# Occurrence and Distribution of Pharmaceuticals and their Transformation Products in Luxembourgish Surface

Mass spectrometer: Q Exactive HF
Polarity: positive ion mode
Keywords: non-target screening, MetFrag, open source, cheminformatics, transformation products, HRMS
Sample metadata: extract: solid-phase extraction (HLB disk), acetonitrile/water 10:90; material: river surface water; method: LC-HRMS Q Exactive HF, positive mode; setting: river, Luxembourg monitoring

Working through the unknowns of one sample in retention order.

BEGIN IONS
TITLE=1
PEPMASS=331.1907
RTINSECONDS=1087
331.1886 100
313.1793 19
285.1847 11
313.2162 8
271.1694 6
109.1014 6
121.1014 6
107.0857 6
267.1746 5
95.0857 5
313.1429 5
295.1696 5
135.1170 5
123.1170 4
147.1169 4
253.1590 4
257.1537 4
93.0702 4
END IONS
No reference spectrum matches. No confident formula. Precursor loses 2 H2O to 295.1696, CH2O2 to 285.1847, C2H4O2 to 271.1694, CH2O2 + H2O to 267.1746. By mass alone: 147.1169 C11H15+, 135.1170 C10H15+, 123.1170 C9H15+, 121.1014 C9H13+, 109.1014 C8H13+, 107.0857 C8H11+, 95.0857 C7H11+, 93.0702 C7H9+.

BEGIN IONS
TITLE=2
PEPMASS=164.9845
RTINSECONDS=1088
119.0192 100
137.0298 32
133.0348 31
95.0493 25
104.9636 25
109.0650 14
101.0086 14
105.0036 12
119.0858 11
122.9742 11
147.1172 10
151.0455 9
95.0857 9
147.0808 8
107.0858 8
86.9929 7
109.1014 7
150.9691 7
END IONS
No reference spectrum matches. No confident formula. Precursor loses C2H2O to 122.9742, C2H4O2 to 104.9636.

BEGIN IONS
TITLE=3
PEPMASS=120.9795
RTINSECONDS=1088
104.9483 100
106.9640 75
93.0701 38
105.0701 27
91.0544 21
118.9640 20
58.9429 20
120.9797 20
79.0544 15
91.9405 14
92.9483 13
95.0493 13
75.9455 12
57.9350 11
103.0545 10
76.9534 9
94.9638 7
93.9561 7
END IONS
Reads as nickel adduct ion (NiC2H7O2+). Estimated probability 0.88.

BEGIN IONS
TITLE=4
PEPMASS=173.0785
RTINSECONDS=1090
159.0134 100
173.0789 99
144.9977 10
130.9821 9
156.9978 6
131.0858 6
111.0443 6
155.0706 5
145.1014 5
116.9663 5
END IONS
Tentative composition C6H14NaO4+. This ion alone may not settle the call.

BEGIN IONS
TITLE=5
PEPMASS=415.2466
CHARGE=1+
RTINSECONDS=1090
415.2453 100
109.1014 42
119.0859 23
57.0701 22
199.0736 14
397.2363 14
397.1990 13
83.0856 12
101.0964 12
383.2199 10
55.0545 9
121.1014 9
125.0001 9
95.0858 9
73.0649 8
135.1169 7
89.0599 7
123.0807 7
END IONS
Tentative composition C23H36NaO5+. Estimated probability 0.59.
Peaks:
- m/z 55.0545 C4H7+
- m/z 57.0701 C4H9+
- m/z 73.0649 C4H9O+
- m/z 83.0856 C6H11+
- m/z 95.0858 C7H11+
- m/z 101.0964 C6H13O+
- m/z 109.1014 C8H13+
- m/z 119.0859 C9H11+
- m/z 121.1014 C9H13+
- m/z 123.0807 C8H11O+
- m/z 135.1169 C10H15+
- m/z 199.0736 C11H12NaO2+
- m/z 383.2199 C22H32NaO4+
- m/z 397.2363 C23H34NaO4+
- m/z 415.2453 C23H36NaO5+ (precursor)

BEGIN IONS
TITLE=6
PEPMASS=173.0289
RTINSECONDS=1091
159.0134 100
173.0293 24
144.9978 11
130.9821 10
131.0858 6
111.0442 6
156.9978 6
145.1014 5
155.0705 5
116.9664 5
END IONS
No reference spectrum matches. No confident formula. Precursor loses C2H4 to 144.9978. By mass alone: 111.0442 C6H7O2+.

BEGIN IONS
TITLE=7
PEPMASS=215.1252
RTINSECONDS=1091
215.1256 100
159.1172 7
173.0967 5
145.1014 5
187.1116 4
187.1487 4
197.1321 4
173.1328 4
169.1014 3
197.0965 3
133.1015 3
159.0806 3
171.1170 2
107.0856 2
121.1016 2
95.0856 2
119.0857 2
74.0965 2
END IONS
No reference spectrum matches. No confident formula. By mass alone: 74.0965 C4H12N+.

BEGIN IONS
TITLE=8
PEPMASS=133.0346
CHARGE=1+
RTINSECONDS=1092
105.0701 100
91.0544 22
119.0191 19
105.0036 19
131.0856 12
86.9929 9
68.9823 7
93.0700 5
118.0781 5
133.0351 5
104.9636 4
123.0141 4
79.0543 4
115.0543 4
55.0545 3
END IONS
Reads as magnesium adduct ion (MgC3H9O4+). A better scan would help confirm this. Estimated probability 0.81.
